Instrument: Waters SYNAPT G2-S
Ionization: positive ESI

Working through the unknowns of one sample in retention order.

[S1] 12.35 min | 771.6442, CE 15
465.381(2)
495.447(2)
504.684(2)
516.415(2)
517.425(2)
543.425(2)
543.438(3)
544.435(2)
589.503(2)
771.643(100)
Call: Tentative composition C47H88NaO6+. Another ion of the same compound would help confirm this.

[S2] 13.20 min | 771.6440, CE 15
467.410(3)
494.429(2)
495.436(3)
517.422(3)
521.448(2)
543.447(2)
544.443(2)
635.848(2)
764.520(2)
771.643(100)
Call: Tentative composition C47H88NaO6+. The call may need more than this one scan.

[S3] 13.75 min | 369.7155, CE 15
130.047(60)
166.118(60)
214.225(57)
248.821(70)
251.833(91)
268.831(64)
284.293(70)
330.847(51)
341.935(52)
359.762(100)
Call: Reads as multiply charged ion. Another ion of the same compound would help confirm this. Estimated probability 0.90. The spectrum may be mixed.
